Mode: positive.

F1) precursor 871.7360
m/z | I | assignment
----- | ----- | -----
871.736 | 100 | C55H99O7+ (precursor)
615.498 | 18 | C39H67O5+
589.483 | 11 | C37H65O5+
577.518 | 9 | C37H69O4+
277.216 | 5 | C18H29O2+
843.646 | 1 | 
853.745 | 1 | 
868.900 | 1 | 
591.496 | 1 | 
Annotation: Ion formula probably C55H99O7+. It comes off at 9.4 min.

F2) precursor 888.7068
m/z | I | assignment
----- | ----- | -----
888.714 | 100 | C57H94NO6+ (precursor)
871.740 | 72 | 
615.499 | 39 | C39H67O5+
589.483 | 29 | C37H65O5+
577.521 | 16 | C37H69O4+
569.458 | 15 | 
575.505 | 13 | 
591.500 | 13 | 
277.215 | 6 | C18H29O2+
603.537 | 5 | 
853.728 | 5 | 
543.443 | 4 | 
573.496 | 4 | 
601.517 | 4 | C39H69O4+
643.471 | 3 | 
567.446 | 2 | 
617.511 | 2 | 
285.240 | 2 | 
Annotation: Ion formula C57H94NO6+; adduct and structure open. Class: Glycerolipids. It comes off at 9.5 min.

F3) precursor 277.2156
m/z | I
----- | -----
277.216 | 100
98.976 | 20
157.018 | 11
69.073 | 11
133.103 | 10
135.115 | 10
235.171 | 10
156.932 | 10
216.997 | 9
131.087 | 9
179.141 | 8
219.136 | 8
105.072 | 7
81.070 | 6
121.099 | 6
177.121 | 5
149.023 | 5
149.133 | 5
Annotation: Ion formula C18H29O2+; adduct and structure open. A better scan would help confirm this. It comes off at 9.5 min.

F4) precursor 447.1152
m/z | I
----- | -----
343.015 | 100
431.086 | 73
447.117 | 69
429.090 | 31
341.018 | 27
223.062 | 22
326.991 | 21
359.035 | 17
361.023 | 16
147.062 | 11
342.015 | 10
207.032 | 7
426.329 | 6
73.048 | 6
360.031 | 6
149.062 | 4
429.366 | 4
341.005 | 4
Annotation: Reads as metal adduct ion. It comes off at 9.5 min.

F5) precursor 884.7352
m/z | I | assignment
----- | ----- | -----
575.503 | 100 | C37H67O4+
573.487 | 45 | C37H65O4+
867.709 | 28 | C55H95O7+ (NH3 lost)
866.773 | 8 | 
600.506 | 8 | 
599.503 | 7 | C39H67O4+
184.071 | 7 | 
601.518 | 6 | C39H69O4+
625.521 | 6 | C41H69O4+
611.470 | 6 | C39H63O5+
869.712 | 5 | 
587.466 | 3 | 
549.486 | 3 | 
869.652 | 2 | 
597.484 | 2 | 
261.220 | 2 | 
606.551 | 2 | 
602.523 | 2 | 
Annotation: Ion formula probably C55H98NO7+. It comes off at 9.5 min.

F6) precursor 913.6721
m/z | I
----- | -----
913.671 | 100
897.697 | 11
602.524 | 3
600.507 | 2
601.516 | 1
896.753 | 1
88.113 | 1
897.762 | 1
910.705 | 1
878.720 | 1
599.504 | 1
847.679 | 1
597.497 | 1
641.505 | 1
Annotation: Ion formula C57H94KO6+; adduct and structure open. Another ion of the same compound would help confirm this. It comes off at 9.7 min.

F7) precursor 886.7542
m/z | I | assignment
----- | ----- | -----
886.749 | 100 | C55H100NO7+ (precursor)
873.689 | 53 | 
575.503 | 40 | C37H67O4+
577.519 | 38 | C37H69O4+
869.722 | 14 | C55H97O7+ (NH3 lost)
599.503 | 4 | C39H67O4+
619.464 | 4 | 
593.446 | 4 | 
573.486 | 4 | C37H65O4+
597.481 | 3 | 
870.898 | 3 | 
613.479 | 2 | C39H65O5+
595.469 | 2 | 
601.519 | 2 | C39H69O4+
313.273 | 2 | C19H37O3+
603.535 | 2 | 
589.488 | 2 | 
551.504 | 2 | 
Annotation: Ion formula C55H100NO7+; adduct and structure open. Class: Glycerolipids. It comes off at 9.8 min.

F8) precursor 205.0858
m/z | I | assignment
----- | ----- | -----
149.023 | 100 | C8H5O3+ (C4H8 lost)
163.967 | 18 | 
121.028 | 15 | C7H5O2+ (C5H8O lost)
122.940 | 10 | 
119.979 | 7 | 
65.040 | 6 | 
187.994 | 5 | 
161.103 | 4 | 
170.970 | 4 | 
169.967 | 3 | 
146.061 | 3 | 
63.934 | 3 | 
135.115 | 2 | 
150.947 | 2 | 
Annotation: [M+H-H2O]+ of C12H14O4; probably Monobutyl phthalate, CCCCOC(=O)c1ccccc1C(=O)O or a near isomer. Class: Benzene and substituted derivatives. It comes off at 9.8 min.
Ranked candidates for C12H14O4 [M+H-H2O]+: Monobutyl phthalate, CCCCOC(=O)c1ccccc1C(=O)O, p=0.39; something else, p=0.61

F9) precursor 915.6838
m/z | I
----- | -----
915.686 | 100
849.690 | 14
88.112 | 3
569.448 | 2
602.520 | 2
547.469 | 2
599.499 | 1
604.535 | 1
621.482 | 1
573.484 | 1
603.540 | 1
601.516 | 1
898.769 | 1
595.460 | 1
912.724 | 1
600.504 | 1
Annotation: Ion formula probably C57H96KO6+. Another ion of the same compound would help confirm this. It comes off at 9.9 min.

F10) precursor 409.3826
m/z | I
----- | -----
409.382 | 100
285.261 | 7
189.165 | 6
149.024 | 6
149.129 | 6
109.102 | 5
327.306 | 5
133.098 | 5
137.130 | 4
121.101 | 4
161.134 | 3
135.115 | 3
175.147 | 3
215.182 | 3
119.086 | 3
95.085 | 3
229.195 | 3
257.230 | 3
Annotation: Ion formula C30H49+; adduct and structure open. It comes off at 9.9 min.

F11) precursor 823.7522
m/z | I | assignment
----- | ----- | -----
823.749 | 100 | C50H99N2O6+ (precursor)
549.478 | 14 | C34H63NO4+•
524.474 | 11 | 
550.485 | 11 | C34H64NO4+
525.477 | 11 | 
577.508 | 10 | C36H67NO4+•
578.514 | 9 | C36H68NO4+
526.480 | 7 | C32H64NO4+
523.466 | 7 | 
548.475 | 6 | 
576.505 | 5 | 
552.499 | 5 | C34H66NO4+
522.458 | 4 | 
551.498 | 3 | 
606.545 | 2 | C38H72NO4+
521.449 | 2 | C28H61N2O6+
580.529 | 2 | C36H70NO4+
579.529 | 2 | 
Annotation: Ion formula probably C50H99N2O6+. It comes off at 10.2 min.

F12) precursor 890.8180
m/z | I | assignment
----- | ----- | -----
586.594 | 100 | C40H76NO+
264.268 | 89 | C18H34N+
579.535 | 53 | C37H71O4+
873.754 | 15 | 
577.518 | 14 | C37H69O4+
575.503 | 9 | C37H67O4+
88.112 | 9 | 
872.851 | 8 | 
236.237 | 8 | C16H30N+
549.487 | 7 | C35H65O4+
612.613 | 6 | 
262.252 | 6 | C18H32N+
603.540 | 5 | 
364.359 | 5 | C24H46NO+
568.510 | 4 | 
Annotation: Ion formula probably C56H108NO6+. It comes off at 10.2 min.

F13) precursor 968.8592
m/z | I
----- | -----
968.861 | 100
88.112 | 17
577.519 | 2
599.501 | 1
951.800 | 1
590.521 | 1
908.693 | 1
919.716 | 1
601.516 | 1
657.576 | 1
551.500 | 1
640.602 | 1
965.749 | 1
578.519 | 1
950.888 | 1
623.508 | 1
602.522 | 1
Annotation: Ion formula probably C62H112NO6+. What was isolated is the M+2 isotope of that ion. It comes off at 10.3 min.

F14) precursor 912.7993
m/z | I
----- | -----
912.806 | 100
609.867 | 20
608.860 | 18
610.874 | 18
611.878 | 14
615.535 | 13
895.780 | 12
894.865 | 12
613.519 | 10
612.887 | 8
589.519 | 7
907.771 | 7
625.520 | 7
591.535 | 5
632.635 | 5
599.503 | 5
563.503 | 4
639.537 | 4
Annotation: Ion formula probably C58H106NO6+. It comes off at 10.4 min.

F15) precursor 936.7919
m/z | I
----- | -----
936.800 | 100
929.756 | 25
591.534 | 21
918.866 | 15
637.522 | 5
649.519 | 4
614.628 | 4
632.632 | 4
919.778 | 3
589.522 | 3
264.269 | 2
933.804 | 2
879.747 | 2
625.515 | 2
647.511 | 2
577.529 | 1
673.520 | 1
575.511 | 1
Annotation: Ion formula probably C60H104NO6+. What was isolated is the M+2 isotope of that ion. It comes off at 10.4 min.

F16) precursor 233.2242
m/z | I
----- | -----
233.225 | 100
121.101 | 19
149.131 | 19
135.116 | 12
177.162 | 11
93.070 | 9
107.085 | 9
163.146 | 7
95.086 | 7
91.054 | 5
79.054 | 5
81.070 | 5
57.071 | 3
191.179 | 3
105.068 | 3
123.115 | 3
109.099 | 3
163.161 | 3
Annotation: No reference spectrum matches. No confident formula. Losses from the precursor: C4H8 to 177.162. Small ions: 135.116 C10H15+, 121.101 C9H13+, 91.054 C7H7+, 57.071 C4H9+. It comes off at 10.7 min.

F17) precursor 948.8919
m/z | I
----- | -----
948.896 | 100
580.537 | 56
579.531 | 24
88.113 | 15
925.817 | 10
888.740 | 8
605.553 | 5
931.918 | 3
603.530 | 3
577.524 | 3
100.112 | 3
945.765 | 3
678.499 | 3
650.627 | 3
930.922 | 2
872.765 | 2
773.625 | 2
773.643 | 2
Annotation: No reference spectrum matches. No confident formula. Small ions: 100.112 C6H14N+, 88.113 C5H14N+. It comes off at 10.9 min.

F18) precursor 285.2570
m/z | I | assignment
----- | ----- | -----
285.257 | 100 | C21H33+ (precursor)
189.164 | 19 | C14H21+ (C7H12 lost)
161.130 | 12 | 
119.087 | 11 | 
135.117 | 11 | C10H15+
203.177 | 10 | 
175.147 | 10 | C13H19+
155.030 | 10 | 
201.165 | 8 | C15H21+ (C6H12 lost)
149.132 | 8 | C11H17+
95.086 | 8 | C7H11+
229.194 | 7 | C17H25+ (C4H8 lost)
121.101 | 7 | C9H13+
109.105 | 7 | 
123.120 | 6 | 
145.101 | 5 | C11H13+
93.071 | 5 | C7H9+
107.084 | 4 | 
Annotation: Ion formula probably C21H33+. It comes off at 11.0 min.

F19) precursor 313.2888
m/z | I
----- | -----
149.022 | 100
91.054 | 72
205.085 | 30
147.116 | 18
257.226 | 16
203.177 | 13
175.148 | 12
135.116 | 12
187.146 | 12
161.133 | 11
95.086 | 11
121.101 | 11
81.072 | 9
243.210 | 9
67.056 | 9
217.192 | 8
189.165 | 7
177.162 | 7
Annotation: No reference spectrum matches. No confident formula. Losses from the precursor: C4H8 to 257.226. Small ions: 161.133 C12H17+, 135.116 C10H15+, 121.101 C9H13+, 95.086 C7H11+, 91.054 C7H7+. It comes off at 11.0 min.

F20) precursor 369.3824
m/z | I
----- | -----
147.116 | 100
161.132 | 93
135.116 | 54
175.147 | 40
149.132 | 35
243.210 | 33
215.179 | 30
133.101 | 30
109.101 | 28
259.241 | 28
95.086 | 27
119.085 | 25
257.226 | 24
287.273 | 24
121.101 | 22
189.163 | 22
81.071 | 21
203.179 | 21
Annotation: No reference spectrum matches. Candidate ion formulas, none certain: C23H49N2O+ 0.16. Small ions: 147.116 C11H15+, 135.116 C10H15+, 133.101 C10H13+, 121.101 C9H13+, 119.085 C9H11+, 109.101 C8H13+, 95.086 C7H11+, 81.071 C6H9+. It comes off at 11.3 min.

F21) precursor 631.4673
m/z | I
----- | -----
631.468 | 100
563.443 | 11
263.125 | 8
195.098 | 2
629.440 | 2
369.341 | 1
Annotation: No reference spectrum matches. Candidate ion formulas, none certain: C37H63N2O6+ 0.15. It comes off at 11.3 min.

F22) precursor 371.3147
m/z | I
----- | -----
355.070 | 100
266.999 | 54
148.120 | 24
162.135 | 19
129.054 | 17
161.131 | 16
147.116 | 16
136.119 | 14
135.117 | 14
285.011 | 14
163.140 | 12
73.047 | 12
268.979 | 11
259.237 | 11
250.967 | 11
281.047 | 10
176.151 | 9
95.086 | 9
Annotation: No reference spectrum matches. No confident formula. Small ions: 135.117 C10H15+, 95.086 C7H11+. It comes off at 11.4 min.

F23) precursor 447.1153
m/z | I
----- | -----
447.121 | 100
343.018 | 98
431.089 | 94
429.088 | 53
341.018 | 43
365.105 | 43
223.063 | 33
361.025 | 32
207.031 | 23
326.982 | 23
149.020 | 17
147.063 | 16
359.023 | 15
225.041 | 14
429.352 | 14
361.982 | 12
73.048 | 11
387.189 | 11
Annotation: Reads as metal adduct ion. It comes off at 11.8 min.

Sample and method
Method: QTOF positive mode
Run type: pooled QC
Project: Metabolomics Workbench ST000685 - GNPS - Lipidomics analysis for human liver cell lines
Repository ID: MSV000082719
